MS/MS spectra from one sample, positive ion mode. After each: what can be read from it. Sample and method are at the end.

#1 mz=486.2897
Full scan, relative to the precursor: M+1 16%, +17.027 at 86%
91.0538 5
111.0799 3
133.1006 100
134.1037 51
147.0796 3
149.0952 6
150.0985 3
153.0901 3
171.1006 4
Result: Tentatively CCCc1ccc(C2OC(C(O)CO)C3OC(c4ccc(CCC)cc4)OC(CCC)C3O2)cc1 (C29H40O6, [M+H]+). What was isolated is the M+1 isotope of that ion. Confidence 0.53. Retention time: 3.5 min. Energy setting: 27.

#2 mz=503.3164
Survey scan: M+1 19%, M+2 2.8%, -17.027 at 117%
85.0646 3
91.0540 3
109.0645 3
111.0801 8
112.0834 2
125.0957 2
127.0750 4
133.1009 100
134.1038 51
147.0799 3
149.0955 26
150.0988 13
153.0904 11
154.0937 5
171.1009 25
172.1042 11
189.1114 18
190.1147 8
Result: Likely CCCc1ccc(C2OC(C(O)CO)C3OC(c4ccc(CCC)cc4)OC(CCC)C3O2)cc1 (C29H40O6, [M+NH4]+). What was isolated is the M+1 isotope of that ion. Confidence 0.75. Retention time: 3.5 min. Energy setting: 27.

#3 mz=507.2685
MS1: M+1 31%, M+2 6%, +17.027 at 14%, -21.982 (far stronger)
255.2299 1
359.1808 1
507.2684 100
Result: Tentatively CCCc1ccc(C2OC(C(O)CO)C3OC(c4ccc(CCC)cc4)OC(CCC)C3O2)cc1 (C29H40O6, [M+Na]+). Class: Benzene and substituted derivatives. This ion alone may not settle the call. Confidence 0.67. Retention time: 3.5 min. Energy setting: 27.
Annotated peaks: 507.2684 precursor; 359.1808 C19H28NaO5+; 255.2299 C16H31O2+

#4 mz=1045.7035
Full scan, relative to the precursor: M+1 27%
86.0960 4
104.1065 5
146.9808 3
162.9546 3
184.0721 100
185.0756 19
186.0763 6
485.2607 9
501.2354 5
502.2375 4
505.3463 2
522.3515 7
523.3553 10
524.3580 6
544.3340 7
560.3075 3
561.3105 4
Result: Best ion formula, uncertain: C52H105N2O14P2+. What was isolated is the M+2 isotope of that ion. Confidence 0.63. Retention time: 3.5 min. Energy setting: 27.

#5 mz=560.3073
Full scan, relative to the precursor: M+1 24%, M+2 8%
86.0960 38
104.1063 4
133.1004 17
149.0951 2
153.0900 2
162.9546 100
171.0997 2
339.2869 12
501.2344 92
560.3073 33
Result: Probably LPC 18:1, C26H52NO7P, as [M+K]+. Confidence 0.83. Retention time: 3.5 min. Energy setting: 27.
Annotated peaks: 560.3073 precursor; 501.2344 C23H43KO7P+ loss of C3H9N; 339.2869 C21H39O3+; 162.9546 C2H5KO4P+; 133.1004 C10H13+; 86.0960 C5H12N+

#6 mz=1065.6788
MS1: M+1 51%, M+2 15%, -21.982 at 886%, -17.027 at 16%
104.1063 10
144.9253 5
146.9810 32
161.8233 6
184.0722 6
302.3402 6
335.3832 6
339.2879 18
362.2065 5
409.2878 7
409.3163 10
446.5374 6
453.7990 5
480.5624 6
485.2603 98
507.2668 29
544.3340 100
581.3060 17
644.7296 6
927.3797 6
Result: The ion is C52H104N2NaO14P2+. Class: Glycerophospholipids. Confidence 0.96. Retention time: 3.5 min. Energy setting: 27.
Annotated peaks: 146.9810 C2H5NaO4P+; 104.1063 C5H14NO+

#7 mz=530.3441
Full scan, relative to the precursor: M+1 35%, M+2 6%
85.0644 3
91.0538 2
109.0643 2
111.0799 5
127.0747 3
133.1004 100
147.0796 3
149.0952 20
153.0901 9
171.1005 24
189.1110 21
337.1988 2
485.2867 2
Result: Likely formula C31H44O6 ([M+NH4]+, ion C31H48NO6+). Class: Benzene and substituted derivatives. Confidence 0.89. Retention time: 3.5 min. Energy setting: 27.
Annotated peaks: 189.1110 C9H17O4+; 171.1005 C9H15O3+; 153.0901 C9H13O2+; 149.0952 C10H13O+; 133.1004 C10H13+; 111.0799 C7H11O+

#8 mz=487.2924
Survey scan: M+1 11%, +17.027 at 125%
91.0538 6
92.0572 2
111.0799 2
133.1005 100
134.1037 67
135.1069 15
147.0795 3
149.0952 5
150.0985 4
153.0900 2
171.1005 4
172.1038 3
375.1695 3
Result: Small ions: 133.1005 C10H13+, 91.0538 C7H7+. Retention time: 3.5 min. Energy setting: 27.

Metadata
Species: Helicoverpa armigera
MS platform: Thermo Fusion Tribrid Orbitrap
Sample metadata: treatment: artificial diet with rCanPI-7 protease inhibitor; time: late response (48 h); material: whole larvae; method: positive mode; medium: artificial diet; sample source: Late
Data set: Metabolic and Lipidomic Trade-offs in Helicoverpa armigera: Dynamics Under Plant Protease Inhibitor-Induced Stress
